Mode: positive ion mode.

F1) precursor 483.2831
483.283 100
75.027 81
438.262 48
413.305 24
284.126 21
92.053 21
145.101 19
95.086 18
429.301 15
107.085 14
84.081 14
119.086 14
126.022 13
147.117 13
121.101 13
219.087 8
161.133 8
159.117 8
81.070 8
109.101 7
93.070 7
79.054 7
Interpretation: Mass differences fit CH3NO to 438.262. Ion C26H40N2NaO5+, likely [M+Na]+ of C26H40N2O5; structure open. This ion alone may not settle the call. Eluted at 4.7 min.

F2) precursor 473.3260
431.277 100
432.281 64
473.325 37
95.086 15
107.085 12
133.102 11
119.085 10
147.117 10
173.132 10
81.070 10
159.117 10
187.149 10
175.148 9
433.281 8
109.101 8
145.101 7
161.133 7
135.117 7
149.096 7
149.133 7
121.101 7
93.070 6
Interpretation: Peaks explained: 431.277 C24H40NaO5+, 95.086 C7H11+. Ion formula probably C27H46NaO5+. Eluted at 4.7 min.
Ranked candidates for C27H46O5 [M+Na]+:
  0.30 CC(C)OC(=O)CCC(C)C1CCC2C3C(O)C(O)C4CC(O)CCC4(C)C3CCC12C
  0.04 CCCOC(=O)CCC(C)C1CCC2C3C(O)CC4CC(O)CCC4(C)C3CC(O)C12C
  0.03 CC(C)OC1CC2CC(O)CCC2(C)C2CC(O)C3(C)C(C(C)CCC(=O)O)CCC3C12
  0.03 CC(C)OC(=O)CCC(C)C1CCC2C3C(O)CC4CC(O)CCC4(C)C3CC(O)C12C
  0.60 not listed

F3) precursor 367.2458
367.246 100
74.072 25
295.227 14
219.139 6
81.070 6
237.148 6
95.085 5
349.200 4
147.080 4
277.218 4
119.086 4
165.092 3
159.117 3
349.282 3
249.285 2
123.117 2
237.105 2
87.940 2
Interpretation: Ion formula probably C19H36NaO5+. A better scan would help confirm this. Eluted at 4.7 min.

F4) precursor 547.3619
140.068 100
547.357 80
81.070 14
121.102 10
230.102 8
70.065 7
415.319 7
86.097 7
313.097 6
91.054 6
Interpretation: By mass alone: 91.054 C7H7+, 86.097 C5H12N+, 81.070 C6H9+, 70.065 C4H8N+. Eluted at 4.7 min.

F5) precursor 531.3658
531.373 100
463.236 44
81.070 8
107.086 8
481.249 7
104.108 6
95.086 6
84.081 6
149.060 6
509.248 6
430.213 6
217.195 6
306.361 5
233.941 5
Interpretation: By mass alone: 107.086 C8H11+, 104.108 C5H14NO+, 95.086 C7H11+, 84.081 C5H10N+, 81.070 C6H9+. Eluted at 4.8 min.

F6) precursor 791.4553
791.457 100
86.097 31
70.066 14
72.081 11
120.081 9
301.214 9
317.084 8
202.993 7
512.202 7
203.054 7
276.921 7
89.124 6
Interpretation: By mass alone: 120.081 C8H10N+, 86.097 C5H12N+, 72.081 C4H10N+, 70.066 C4H8N+. Commonly read as 120.081 (phenylalanine immonium), 86.097 (leucine or isoleucine immonium), 70.066 (proline immonium), though other structures fit. Eluted at 4.8 min.

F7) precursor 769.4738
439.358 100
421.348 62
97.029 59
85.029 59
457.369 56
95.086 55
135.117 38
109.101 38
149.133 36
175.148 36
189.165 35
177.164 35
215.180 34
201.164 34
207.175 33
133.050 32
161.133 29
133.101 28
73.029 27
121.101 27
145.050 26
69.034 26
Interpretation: By mass alone: 161.133 C12H17+, 149.133 C11H17+, 135.117 C10H15+, 133.101 C10H13+, 109.101 C8H13+, 97.029 C5H5O2+, 95.086 C7H11+, 85.029 C4H5O2+. Eluted at 4.8 min.

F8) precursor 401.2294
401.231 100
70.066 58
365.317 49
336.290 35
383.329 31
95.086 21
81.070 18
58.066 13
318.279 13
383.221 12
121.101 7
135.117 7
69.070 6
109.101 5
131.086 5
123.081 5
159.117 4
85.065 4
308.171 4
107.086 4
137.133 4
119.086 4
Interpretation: By mass alone: 135.117 C10H15+, 121.101 C9H13+, 109.101 C8H13+, 95.086 C7H11+, 81.070 C6H9+, 70.066 C4H8N+, 69.070 C5H9+, 58.066 C3H8N+. Commonly read as 70.066 (proline immonium), though other structures fit. Eluted at 4.8 min.
